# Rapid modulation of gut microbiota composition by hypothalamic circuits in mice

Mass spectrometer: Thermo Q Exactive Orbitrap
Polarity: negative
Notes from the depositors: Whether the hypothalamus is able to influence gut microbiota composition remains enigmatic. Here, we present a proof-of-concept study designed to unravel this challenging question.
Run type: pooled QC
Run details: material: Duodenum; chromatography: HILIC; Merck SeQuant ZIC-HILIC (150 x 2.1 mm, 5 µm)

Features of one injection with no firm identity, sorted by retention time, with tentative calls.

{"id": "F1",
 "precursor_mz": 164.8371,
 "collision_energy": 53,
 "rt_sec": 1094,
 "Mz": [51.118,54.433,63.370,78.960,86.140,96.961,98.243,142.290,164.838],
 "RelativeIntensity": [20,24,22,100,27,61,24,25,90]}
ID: Reads as inorganic or metal-containing ion. This scan alone may not settle the call.

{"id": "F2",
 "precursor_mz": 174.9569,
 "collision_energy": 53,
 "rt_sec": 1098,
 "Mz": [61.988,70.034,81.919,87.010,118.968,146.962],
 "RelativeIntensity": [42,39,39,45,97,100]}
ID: Reads as inorganic or metal-containing ion.

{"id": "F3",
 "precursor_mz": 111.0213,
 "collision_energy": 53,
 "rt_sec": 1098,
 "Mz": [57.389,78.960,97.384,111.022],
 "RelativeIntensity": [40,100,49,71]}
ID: Reads as inorganic or metal-containing ion. This scan alone may not settle the call.

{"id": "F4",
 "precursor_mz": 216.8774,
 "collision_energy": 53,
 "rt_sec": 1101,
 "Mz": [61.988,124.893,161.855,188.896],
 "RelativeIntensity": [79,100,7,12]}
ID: Reads as inorganic or metal-containing ion.

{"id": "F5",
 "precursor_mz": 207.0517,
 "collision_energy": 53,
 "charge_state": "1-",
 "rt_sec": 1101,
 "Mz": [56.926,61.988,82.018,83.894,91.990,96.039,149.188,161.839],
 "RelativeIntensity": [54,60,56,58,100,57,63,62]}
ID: Best ion formula, uncertain: C7H11O7-. This scan alone may not settle the call. Some main peaks are unassigned, so the spectrum may be mixed.

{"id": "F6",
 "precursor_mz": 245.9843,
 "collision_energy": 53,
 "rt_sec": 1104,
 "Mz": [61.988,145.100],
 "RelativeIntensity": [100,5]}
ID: Formula candidates: C4H9NO7PS- 0.78.

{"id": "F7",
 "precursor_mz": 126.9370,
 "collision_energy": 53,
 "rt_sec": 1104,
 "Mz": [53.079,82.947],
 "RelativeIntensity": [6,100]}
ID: Reads as inorganic or metal-containing ion. This scan alone may not settle the call.

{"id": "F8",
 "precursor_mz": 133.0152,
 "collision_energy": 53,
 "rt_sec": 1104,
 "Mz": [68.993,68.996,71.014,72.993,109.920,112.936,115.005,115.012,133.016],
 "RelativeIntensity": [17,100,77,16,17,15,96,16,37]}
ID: Best ion formula, uncertain: C5HN4O-. This scan alone may not settle the call.

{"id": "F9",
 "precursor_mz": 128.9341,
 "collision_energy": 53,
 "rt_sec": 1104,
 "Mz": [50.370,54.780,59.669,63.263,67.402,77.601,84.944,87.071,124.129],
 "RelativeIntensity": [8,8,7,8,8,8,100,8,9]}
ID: Reads as inorganic or metal-containing ion. This scan alone may not settle the call.

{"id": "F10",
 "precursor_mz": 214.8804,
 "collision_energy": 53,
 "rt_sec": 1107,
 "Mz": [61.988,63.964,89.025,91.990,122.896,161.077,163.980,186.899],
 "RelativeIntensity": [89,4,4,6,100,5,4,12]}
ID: Reads as inorganic or metal-containing ion.

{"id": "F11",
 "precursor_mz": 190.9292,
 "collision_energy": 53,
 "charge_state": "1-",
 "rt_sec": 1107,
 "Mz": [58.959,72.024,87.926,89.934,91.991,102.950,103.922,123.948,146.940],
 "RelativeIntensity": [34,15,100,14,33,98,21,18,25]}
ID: Reads as inorganic or metal-containing ion.

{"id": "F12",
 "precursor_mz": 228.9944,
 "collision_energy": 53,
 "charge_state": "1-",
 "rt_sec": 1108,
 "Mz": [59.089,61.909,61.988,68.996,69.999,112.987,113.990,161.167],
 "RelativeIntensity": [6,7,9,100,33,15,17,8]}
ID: Best ion formula, uncertain: C4H3F6O4-. This scan alone may not settle the call.
Peak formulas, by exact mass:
- m/z 68.996 CF3-

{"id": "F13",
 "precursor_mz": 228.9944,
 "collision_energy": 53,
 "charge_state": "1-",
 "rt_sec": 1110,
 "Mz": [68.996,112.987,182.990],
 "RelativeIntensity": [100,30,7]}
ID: Best ion formula, uncertain: C4H3F6O4-.
Peak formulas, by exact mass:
- m/z 182.990 C3HF6O2-
- m/z 68.996 CF3-

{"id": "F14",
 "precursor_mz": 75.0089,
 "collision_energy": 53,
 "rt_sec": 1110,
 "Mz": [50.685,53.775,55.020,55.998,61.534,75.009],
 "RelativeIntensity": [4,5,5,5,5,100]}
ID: The ion is C2H3O3-. May be an in-source fragment.

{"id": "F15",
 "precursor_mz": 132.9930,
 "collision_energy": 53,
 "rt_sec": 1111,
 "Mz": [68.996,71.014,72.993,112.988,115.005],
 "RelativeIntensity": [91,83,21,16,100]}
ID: Fragments with one fitting formula: 71.014 C3H3O2-. The spectrum may be mixed.
